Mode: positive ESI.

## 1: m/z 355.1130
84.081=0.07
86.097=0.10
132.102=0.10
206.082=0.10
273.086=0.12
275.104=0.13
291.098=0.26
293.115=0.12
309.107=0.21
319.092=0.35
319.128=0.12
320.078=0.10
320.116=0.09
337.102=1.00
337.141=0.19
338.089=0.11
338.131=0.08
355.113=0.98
Ion C15H19N2O8+, likely [M+H]+ of C15H18N2O8; structure open. Elutes at 1.0 min.

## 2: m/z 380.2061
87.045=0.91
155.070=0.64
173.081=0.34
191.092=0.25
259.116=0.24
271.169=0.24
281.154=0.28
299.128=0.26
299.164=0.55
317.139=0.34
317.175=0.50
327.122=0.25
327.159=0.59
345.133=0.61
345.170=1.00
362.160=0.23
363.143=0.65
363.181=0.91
Mass differences fit NH3 to 363.181, H2O + NH3 to 345.170. Tentative formulas, best first: C20H30NO6+, score 0.83. The first would be C20H26O6 as [M+NH4]+. Assuming C20H30NO6+: main product ions: 363.181 C20H27O6+, 345.170 C20H25O5+, 327.159 C20H23O4+, 317.175 C19H25O4+, 317.139 C18H21O5+, 299.164 C19H23O3+, 299.128 C18H19O4+, 281.154 C19H21O2+, 271.169 C18H23O2+, 191.092 C8H15O5+, 173.081 C8H13O4+, 155.070 C8H11O3+, 87.045 C4H7O2+. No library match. Elutes at 6.2 min.

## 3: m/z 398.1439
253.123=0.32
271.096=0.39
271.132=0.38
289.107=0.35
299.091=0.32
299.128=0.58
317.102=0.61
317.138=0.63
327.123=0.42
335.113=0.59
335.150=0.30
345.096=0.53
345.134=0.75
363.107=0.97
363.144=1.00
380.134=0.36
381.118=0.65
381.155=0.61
Composition C18H24NO9+; not identified further. Elutes at 3.6 min.
Peak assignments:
  m/z 381.118 C18H21O9+ loss of NH3
  m/z 380.134 C18H22NO8+ loss of H2O
  m/z 363.107 C18H19O8+ loss of H2O + NH3
  m/z 345.096 C18H17O7+ loss of 2 H2O + NH3
  m/z 335.113 C17H19O7+ loss of CH5NO2
  m/z 317.102 C17H17O6+ loss of CH7NO3
  m/z 299.091 C17H15O5+ loss of CH9NO4
  m/z 289.107 C16H17O5+ loss of C2H7NO4
  m/z 271.096 C16H15O4+ loss of C2H9NO5
  m/z 253.123 C17H17O2+ loss of CH7NO7

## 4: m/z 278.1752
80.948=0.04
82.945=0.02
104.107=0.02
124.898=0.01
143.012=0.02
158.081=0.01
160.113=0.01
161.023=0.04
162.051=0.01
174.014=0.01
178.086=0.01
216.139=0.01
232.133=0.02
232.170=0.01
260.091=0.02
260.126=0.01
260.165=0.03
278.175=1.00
Ion formula probably C16H24NO3+. Elutes at 0.7 min.
Peak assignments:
  m/z 278.175 precursor
  m/z 260.165 C16H22NO2+ loss of H2O
  m/z 232.170 C15H22NO+ loss of CH2O2
  m/z 232.133 C14H18NO2+ loss of C2H6O
  m/z 216.139 C14H18NO+ loss of C2H6O2
  m/z 178.086 C10H12NO2+ loss of C6H12O
  m/z 160.113 C11H14N+ loss of C5H10O3
  m/z 158.081 C7H12NO3+ loss of C9H12
  m/z 104.107 C5H14NO+ loss of C11H10O2

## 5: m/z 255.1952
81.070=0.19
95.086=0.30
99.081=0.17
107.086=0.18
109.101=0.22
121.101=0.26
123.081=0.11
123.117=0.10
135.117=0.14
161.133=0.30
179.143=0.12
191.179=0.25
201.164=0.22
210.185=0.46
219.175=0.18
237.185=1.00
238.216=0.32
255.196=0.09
Ion C15H27O3+, likely [M+H]+ of C15H26O3; structure open. Elutes at 9.4 min.
Peak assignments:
  m/z 255.196 precursor
  m/z 237.185 C15H25O2+ loss of H2O
  m/z 219.175 C15H23O+ loss of 2 H2O
  m/z 201.164 C15H21+ loss of 3 H2O
  m/z 191.179 C14H23+ loss of CH2O2 + H2O
  m/z 179.143 C12H19O+ loss of C3H8O2
  m/z 161.133 C12H17+ loss of C3H10O3
  m/z 135.117 C10H15+ loss of C5H12O3
  m/z 123.117 C9H15+ loss of C6H12O3
  m/z 123.081 C8H11O+ loss of C7H16O2
  m/z 121.101 C9H13+ loss of C6H14O3
  m/z 109.101 C8H13+ loss of C7H14O3
  m/z 107.086 C8H11+ loss of C7H16O3
  m/z 99.081 C6H11O+ loss of C9H16O2
  m/z 95.086 C7H11+ loss of C8H16O3
  m/z 81.070 C6H9+ loss of C9H18O3

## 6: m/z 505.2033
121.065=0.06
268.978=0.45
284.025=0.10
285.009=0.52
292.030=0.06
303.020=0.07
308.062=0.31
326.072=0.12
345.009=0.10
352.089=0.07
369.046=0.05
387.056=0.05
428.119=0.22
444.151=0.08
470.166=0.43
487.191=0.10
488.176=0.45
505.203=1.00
Mass differences fit H2O + NH3 to 470.166. Tentative formulas, best first: C21H33N2O12+, score 0.54. Assuming C21H33N2O12+: assigned ions: 488.176 C21H30NO12+, 470.166 C21H28NO11+, 444.151 C19H26NO11+, 428.119 C18H22NO11+, 352.089 C12H18NO11+, 326.072 C10H16NO11+, 308.062 C10H14NO10+, 292.030 C9H10NO10+, 285.009 C7H9O12+, 284.025 C7H10NO11+, 268.978 C6H5O12+, 121.065 C8H9O+. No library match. Elutes at 8.2 min.

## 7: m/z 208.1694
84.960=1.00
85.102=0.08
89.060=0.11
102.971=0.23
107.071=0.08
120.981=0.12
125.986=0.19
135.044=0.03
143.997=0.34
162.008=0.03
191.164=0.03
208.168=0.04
Ion formula probably C13H22NO+. This ion alone may not settle the call. Much of the strong signal is not assigned to this ion. Elutes at 7.4 min.

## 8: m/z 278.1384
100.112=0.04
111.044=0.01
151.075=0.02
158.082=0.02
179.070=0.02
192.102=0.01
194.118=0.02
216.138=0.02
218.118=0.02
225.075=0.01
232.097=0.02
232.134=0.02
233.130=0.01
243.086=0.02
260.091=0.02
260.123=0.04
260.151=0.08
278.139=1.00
Composition C15H20NO4+; not identified further. Elutes at 1.1 min.
Peak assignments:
  m/z 278.139 precursor
  m/z 232.134 C14H18NO2+ loss of CH2O2
  m/z 232.097 C13H14NO3+ loss of C2H6O
  m/z 218.118 C13H16NO2+ loss of C2H4O2
  m/z 216.138 C14H18NO+ loss of CH2O3
  m/z 194.118 C11H16NO2+ loss of C4H4O2
  m/z 192.102 C11H14NO2+ loss of C4H6O2
  m/z 179.070 C10H11O3+ loss of C5H9NO
  m/z 158.082 C7H12NO3+ loss of C8H8O
  m/z 151.075 C9H11O2+ loss of C6H9NO2
  m/z 111.044 C6H7O2+ loss of C9H13NO2
  m/z 100.112 C6H14N+ loss of C9H6O4

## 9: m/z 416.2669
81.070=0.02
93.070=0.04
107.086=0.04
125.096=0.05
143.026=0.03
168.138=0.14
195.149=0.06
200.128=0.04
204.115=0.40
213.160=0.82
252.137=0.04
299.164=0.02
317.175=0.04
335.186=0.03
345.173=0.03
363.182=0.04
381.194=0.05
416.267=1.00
Ion formula probably C18H42NO7S+. The call may need more than this one scan. Elutes at 6.7 min.

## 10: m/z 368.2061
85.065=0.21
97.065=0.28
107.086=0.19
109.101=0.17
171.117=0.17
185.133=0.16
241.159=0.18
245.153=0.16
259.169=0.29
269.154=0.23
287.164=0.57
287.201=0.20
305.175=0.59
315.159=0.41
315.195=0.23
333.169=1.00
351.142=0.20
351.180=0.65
Ion C19H30NO6+, likely [M+NH4]+ of C19H26O6; structure open. Elutes at 7.6 min.
Peak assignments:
  m/z 351.180 C19H27O6+ loss of NH3
  m/z 315.159 C19H23O4+ loss of 2 H2O + NH3
  m/z 305.175 C18H25O4+ loss of CH5NO2
  m/z 287.164 C18H23O3+ loss of CH7NO3
  m/z 269.154 C18H21O2+ loss of CH9NO4
  m/z 259.169 C17H23O2+ loss of C2H7NO4
  m/z 245.153 C16H21O2+ loss of C3H9NO4
  m/z 241.159 C17H21O+ loss of C2H9NO5
  m/z 185.133 C14H17+ loss of C5H13NO6
  m/z 171.117 C13H15+ loss of C6H15NO6
  m/z 109.101 C8H13+
  m/z 107.086 C8H11+
  m/z 97.065 C6H9O+
  m/z 85.065 C5H9O+

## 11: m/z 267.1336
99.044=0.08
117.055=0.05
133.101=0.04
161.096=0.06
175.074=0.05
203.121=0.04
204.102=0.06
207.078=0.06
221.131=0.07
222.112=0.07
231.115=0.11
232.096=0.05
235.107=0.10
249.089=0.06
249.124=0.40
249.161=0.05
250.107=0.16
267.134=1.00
Ion C13H19N2O4+, likely [M+H]+ of C13H18N2O4; structure open. Elutes at 2.7 min.
Peak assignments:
  m/z 267.134 precursor
  m/z 250.107 C13H16NO4+ loss of NH3
  m/z 249.124 C13H17N2O3+ loss of H2O
  m/z 235.107 C12H15N2O3+ loss of CH4O
  m/z 232.096 C13H14NO3+ loss of H2O + NH3
  m/z 222.112 C12H16NO3+ loss of CH3NO
  m/z 204.102 C12H14NO2+ loss of CH5NO2
  m/z 161.096 C11H13O+ loss of C2H6N2O3
  m/z 133.101 C10H13+ loss of C3H6N2O4
  m/z 117.055 C5H9O3+ loss of C8H10N2O
  m/z 99.044 C5H7O2+ loss of C8H12N2O2

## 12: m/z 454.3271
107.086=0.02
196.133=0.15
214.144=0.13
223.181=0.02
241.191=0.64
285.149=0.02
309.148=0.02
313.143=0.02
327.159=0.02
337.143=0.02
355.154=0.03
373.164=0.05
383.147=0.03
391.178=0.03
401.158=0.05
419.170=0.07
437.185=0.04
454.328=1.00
Tentative formulas, best first: C24H44N3O5+, score 0.32. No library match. Elutes at 5.6 min.

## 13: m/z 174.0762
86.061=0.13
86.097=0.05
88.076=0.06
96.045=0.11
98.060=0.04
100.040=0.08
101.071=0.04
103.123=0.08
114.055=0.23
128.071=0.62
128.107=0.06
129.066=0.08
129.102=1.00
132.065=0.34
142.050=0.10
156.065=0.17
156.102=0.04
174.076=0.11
Ion C7H12NO4+, likely [M+H]+ of C7H11NO4; structure open. Elutes at 0.8 min.
Peak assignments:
  m/z 174.076 precursor
  m/z 156.065 C7H10NO3+ loss of H2O
  m/z 142.050 C6H8NO3+ loss of CH4O
  m/z 132.065 C5H10NO3+ loss of C2H2O
  m/z 128.071 C6H10NO2+ loss of CH2O2
  m/z 114.055 C5H8NO2+ loss of C2H4O2
  m/z 100.040 C4H6NO2+ loss of C3H6O2
  m/z 98.060 C5H8NO+ loss of C2H4O3
  m/z 96.045 C5H6NO+ loss of C2H6O3
  m/z 88.076 C4H10NO+ loss of C3H2O3
  m/z 86.097 C5H12N+ loss of C2O4
  m/z 86.061 C4H8NO+ loss of C3H4O3

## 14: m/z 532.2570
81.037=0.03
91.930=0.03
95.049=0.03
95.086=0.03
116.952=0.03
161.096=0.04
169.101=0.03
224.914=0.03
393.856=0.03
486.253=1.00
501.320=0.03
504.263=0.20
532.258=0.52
Mass differences fit CO to 504.263, CH2O2 to 486.253. Tentative formulas, best first: C25H42NO9S+, score 0.73; C28H39ClN3O5+, score 0.20. Assuming C25H42NO9S+: fragment formulas: 504.263 C24H42NO8S+, 486.253 C24H40NO7S+. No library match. Elutes at 8.8 min.

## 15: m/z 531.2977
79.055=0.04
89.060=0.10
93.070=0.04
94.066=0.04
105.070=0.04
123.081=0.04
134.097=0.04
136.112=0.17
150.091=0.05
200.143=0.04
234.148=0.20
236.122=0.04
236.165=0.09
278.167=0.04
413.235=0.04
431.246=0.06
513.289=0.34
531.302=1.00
Mass differences fit H2O to 513.289. Fragments with one fitting formula: 150.091 C9H12NO+, 136.112 C9H14N+, 134.097 C9H12N+, 123.081 C8H11O+, 105.070 C8H9+, 94.066 C6H8N+, 89.060 C4H9O2+. Possible markers: 89.060 (polyethylene glycol unit). Tentative formulas, best first: C29H44N2O5P+, score 0.14. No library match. Elutes at 7.3 min.

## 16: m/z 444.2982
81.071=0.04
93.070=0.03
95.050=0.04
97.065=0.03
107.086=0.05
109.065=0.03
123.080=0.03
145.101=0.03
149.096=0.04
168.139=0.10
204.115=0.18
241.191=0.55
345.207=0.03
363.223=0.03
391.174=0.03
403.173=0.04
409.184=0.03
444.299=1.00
Fragments with one fitting formula: 168.139 C10H18NO+, 149.096 C10H13O+, 145.101 C11H13+, 123.080 C8H11O+, 109.065 C7H9O+, 107.086 C8H11+, 97.065 C6H9O+, 93.070 C7H9+. Formula: undetermined. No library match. Elutes at 7.3 min.

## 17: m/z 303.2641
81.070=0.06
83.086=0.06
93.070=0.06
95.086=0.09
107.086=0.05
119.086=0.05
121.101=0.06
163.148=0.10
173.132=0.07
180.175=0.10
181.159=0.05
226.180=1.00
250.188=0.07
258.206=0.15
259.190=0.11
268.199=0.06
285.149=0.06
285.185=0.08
Ion formula probably C16H35N2O3+. Elutes at 9.1 min.
Peak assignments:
  m/z 258.206 C14H28NO3+ loss of C2H7N
  m/z 226.180 C13H24NO2+ loss of C3H11NO
  m/z 163.148 C12H19+ loss of C4H16N2O3
  m/z 121.101 C9H13+ loss of C7H22N2O3
  m/z 119.086 C9H11+ loss of C7H24N2O3
  m/z 107.086 C8H11+ loss of C8H24N2O3
  m/z 95.086 C7H11+
  m/z 93.070 C7H9+
  m/z 83.086 C6H11+
  m/z 81.070 C6H9+

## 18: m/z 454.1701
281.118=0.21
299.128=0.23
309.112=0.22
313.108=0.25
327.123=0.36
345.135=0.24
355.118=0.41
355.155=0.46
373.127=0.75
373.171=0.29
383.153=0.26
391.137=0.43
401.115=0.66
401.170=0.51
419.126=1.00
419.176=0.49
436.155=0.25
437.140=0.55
Ion formula probably C21H28NO10+. This ion alone may not settle the call. Elutes at 4.1 min.

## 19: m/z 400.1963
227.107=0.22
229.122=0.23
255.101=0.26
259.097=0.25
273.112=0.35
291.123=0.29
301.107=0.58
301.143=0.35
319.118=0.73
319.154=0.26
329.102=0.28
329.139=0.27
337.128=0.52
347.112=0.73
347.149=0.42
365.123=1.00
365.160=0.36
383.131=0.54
Ion C19H30NO8+, likely [M+NH4]+ of C19H26O8; structure open. Elutes at 3.7 min.
Peak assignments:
  m/z 365.160 C19H25O7+ loss of H2O + NH3
  m/z 347.149 C19H23O6+ loss of 2 H2O + NH3
  m/z 337.128 C17H21O7+ loss of C2H9NO
  m/z 329.139 C19H21O5+ loss of H9NO3
  m/z 319.154 C18H23O5+ loss of CH7NO3
  m/z 319.118 C17H19O6+ loss of C2H11NO2
  m/z 301.143 C18H21O4+ loss of CH9NO4
  m/z 301.107 C17H17O5+ loss of C2H13NO3
  m/z 291.123 C16H19O5+ loss of C3H11NO3
  m/z 273.112 C16H17O4+ loss of C3H13NO4
  m/z 255.101 C16H15O3+ loss of C3H15NO5

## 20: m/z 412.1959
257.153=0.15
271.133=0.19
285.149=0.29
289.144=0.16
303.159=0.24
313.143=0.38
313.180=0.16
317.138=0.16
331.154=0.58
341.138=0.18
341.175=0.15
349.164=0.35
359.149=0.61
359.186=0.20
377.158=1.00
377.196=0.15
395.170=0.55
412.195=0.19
Ion C20H30NO8+, likely [M+NH4]+ of C20H26O8; structure open. Elutes at 5.9 min.
Peak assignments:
  m/z 412.195 precursor
  m/z 395.170 C20H27O8+ loss of NH3
  m/z 359.149 C20H23O6+ loss of 2 H2O + NH3
  m/z 349.164 C19H25O6+ loss of CH5NO2
  m/z 341.138 C20H21O5+ loss of H9NO3
  m/z 331.154 C19H23O5+ loss of CH7NO3
  m/z 317.138 C18H21O5+ loss of C2H9NO3
  m/z 313.143 C19H21O4+ loss of CH9NO4
  m/z 303.159 C18H23O4+ loss of C2H7NO4
  m/z 289.144 C17H21O4+ loss of C3H9NO4
  m/z 285.149 C18H21O3+ loss of C2H9NO5
  m/z 271.133 C17H19O3+ loss of C3H11NO5
  m/z 257.153 C17H21O2+ loss of C3H9NO6

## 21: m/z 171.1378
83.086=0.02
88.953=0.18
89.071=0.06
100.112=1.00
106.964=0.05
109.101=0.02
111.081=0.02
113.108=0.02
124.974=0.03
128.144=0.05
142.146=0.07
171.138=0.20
Ion C10H19O2+, likely [M+H]+ of C10H18O2; structure open. Much of the strong signal is not assigned to this ion. Elutes at 9.0 min.

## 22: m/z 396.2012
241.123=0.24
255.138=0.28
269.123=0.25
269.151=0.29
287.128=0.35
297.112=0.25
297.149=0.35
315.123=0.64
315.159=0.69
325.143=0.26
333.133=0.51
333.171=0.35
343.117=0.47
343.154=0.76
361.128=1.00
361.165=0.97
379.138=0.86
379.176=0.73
Ion C20H30NO7+, likely [M+NH4]+ of C20H26O7; structure open. Elutes at 5.3 min.
Peak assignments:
  m/z 379.176 C20H27O7+ loss of NH3
  m/z 361.165 C20H25O6+ loss of H2O + NH3
  m/z 343.154 C20H23O5+ loss of 2 H2O + NH3
  m/z 333.171 C19H25O5+ loss of CH5NO2
  m/z 333.133 C18H21O6+ loss of C2H9NO
  m/z 325.143 C20H21O4+ loss of H9NO3
  m/z 315.159 C19H23O4+ loss of CH7NO3
  m/z 315.123 C18H19O5+ loss of C2H11NO2
  m/z 297.149 C19H21O3+ loss of CH9NO4
  m/z 297.112 C18H17O4+ loss of C2H13NO3
  m/z 287.128 C17H19O4+ loss of C3H11NO3
  m/z 255.138 C17H19O2+ loss of C3H11NO5

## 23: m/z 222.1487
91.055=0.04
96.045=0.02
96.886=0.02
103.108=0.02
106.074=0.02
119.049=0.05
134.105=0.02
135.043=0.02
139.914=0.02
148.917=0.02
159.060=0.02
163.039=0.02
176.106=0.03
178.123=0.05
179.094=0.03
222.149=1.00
Composition C13H20NO2+; not identified further. Elutes at 8.9 min.

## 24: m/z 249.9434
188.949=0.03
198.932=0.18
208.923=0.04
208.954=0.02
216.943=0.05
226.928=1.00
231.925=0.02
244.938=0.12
Likely inorganic or metal-containing ion. Elutes at 0.5 min.

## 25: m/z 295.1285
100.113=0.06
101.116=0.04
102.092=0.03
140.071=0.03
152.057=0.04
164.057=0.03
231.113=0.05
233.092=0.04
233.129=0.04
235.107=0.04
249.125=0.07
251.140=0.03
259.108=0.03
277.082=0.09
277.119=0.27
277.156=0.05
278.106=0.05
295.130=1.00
Ion C14H19N2O5+, likely [M+H]+ of C14H18N2O5; structure open. Elutes at 1.0 min.
Peak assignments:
  m/z 295.130 precursor
  m/z 277.119 C14H17N2O4+ loss of H2O
  m/z 259.108 C14H15N2O3+ loss of 2 H2O
  m/z 251.140 C13H19N2O3+ loss of CO2
  m/z 235.107 C12H15N2O3+ loss of C2H4O2
  m/z 233.129 C13H17N2O2+ loss of CH2O3
  m/z 233.092 C12H13N2O3+ loss of C2H6O2
  m/z 231.113 C13H15N2O2+ loss of CH2O2 + H2O
  m/z 140.071 C7H10NO2+ loss of C7H9NO3
  m/z 102.092 C5H12NO+ loss of C9H7NO4
  m/z 100.113 C6H14N+ loss of C8H5NO5

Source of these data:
Source given for the study: environmental samples
Instrument: Q Exactive
Setting: reef
Extract: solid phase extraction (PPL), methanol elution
Method: C18 reverse phase, Q Exactive
Material: seawater dissolved organic matter
Depth (m): 10
Dataset: DOM samples from Aruba 2019
